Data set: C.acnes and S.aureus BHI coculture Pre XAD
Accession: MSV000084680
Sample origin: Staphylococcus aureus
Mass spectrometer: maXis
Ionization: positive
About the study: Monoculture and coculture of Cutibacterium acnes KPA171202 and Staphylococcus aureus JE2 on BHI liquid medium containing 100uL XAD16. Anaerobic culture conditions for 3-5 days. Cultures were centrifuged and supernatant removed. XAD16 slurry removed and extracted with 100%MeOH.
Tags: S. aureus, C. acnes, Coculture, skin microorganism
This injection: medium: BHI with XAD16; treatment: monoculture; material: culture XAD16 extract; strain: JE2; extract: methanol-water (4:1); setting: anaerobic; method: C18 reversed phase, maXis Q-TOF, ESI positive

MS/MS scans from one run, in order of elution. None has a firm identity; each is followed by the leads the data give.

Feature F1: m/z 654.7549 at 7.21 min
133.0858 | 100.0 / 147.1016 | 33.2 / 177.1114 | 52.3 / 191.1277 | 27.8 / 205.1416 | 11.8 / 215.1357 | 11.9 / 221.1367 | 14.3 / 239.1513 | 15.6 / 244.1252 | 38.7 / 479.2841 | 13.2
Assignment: Small ions: 147.1016 C7H15O3+. No confident formula. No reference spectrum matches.

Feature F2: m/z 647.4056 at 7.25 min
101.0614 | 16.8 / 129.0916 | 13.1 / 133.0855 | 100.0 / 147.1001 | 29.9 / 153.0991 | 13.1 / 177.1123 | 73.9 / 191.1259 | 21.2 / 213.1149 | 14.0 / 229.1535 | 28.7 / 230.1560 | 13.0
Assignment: Small ions: 129.0916 C7H13O2+. No confident formula. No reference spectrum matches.

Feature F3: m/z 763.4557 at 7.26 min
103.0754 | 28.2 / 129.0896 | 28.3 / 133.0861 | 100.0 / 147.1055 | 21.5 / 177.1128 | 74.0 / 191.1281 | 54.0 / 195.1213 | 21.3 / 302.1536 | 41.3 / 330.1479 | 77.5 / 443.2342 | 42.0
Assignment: Small ions: 133.0861 C6H13O3+, 103.0754 C5H11O2+. No confident formula. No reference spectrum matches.

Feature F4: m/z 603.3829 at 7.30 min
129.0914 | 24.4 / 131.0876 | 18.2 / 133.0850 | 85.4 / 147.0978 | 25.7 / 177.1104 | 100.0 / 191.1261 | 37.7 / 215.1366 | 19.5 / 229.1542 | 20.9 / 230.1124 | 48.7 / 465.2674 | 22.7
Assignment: Small ions: 129.0914 C7H13O2+. No confident formula. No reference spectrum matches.

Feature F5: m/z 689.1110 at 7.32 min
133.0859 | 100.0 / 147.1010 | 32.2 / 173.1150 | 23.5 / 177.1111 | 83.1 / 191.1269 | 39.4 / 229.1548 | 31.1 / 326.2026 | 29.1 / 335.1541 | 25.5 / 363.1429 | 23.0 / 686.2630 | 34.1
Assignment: Small ions: 133.0859 C6H13O3+. No confident formula. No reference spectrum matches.

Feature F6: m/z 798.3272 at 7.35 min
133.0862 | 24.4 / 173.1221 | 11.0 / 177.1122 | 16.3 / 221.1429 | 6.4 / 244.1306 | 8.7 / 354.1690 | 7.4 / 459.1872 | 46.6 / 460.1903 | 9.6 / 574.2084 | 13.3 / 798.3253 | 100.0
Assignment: Likely formula C35H49N7O13 ([M+Na]+, ion C35H49N7NaO13+). Another ion of the same compound would help confirm this.
Peaks:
133.0862 C6H13O3+
798.3253 C35H49N7NaO13+ precursor

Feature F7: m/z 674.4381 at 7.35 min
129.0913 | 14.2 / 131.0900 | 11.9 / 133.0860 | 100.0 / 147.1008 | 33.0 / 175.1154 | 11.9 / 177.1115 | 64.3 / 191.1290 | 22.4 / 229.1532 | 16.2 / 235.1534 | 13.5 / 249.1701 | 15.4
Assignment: Small ions: 133.0860 C6H13O3+, 129.0913 C7H13O2+. No confident formula. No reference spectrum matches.

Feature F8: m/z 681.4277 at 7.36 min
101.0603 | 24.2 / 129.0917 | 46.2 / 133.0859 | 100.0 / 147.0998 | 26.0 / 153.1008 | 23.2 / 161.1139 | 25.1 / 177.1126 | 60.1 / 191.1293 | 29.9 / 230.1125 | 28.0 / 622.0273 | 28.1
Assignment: Small ions: 133.0859 C6H13O3+, 129.0917 C7H13O2+, 101.0603 C5H9O2+. No confident formula. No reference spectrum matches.

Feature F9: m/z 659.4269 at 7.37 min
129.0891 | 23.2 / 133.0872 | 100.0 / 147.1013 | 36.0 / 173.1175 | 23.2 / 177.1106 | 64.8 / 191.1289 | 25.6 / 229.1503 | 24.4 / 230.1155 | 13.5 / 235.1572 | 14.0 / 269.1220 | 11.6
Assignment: Small ions: 173.1175 C9H17O3+. No confident formula. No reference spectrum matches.

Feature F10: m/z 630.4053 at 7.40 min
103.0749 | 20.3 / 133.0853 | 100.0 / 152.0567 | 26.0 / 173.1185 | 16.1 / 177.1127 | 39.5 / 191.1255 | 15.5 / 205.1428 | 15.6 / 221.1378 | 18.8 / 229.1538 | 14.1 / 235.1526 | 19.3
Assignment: No confident formula. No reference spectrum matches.

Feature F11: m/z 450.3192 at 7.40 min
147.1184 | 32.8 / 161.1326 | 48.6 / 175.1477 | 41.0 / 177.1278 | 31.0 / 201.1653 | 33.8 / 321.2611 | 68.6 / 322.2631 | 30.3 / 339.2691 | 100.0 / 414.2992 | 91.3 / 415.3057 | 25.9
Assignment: Composition C26H44NO5+; not identified further. A better scan would help confirm this.

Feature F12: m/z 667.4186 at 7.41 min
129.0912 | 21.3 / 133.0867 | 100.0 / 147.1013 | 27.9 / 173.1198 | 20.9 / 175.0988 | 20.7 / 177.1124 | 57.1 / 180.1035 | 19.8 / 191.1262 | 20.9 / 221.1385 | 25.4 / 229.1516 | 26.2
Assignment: Small ions: 133.0867 C6H13O3+, 129.0912 C7H13O2+. No confident formula. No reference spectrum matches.

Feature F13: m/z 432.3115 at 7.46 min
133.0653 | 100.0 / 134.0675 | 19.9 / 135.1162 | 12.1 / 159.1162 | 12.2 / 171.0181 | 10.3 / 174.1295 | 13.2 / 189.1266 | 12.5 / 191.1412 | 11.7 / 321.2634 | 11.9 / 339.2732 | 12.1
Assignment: Composition C26H42NO4+; not identified further. A better scan would help confirm this.
Peaks:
133.0653 C9H9O+
135.1162 C10H15+
159.1162 C12H15+
189.1266 C13H17O+

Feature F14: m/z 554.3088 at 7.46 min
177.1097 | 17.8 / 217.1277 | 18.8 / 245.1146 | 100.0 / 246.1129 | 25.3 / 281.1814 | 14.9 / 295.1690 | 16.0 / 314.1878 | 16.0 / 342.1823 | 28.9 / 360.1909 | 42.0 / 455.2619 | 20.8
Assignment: No confident formula. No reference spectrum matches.

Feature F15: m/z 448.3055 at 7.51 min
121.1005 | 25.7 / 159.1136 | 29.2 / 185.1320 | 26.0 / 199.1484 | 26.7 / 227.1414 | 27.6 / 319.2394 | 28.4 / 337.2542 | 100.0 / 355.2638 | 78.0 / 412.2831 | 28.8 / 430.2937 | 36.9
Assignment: Likely formula C26H41NO5 ([M+H]+, ion C26H42NO5+).
Peaks:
121.1005 C9H13+
185.1320 C14H17+
199.1484 C15H19+
337.2542 C24H33O+
355.2638 C24H35O2+ loss of C2H7NO3
430.2937 C26H40NO4+ loss of H2O
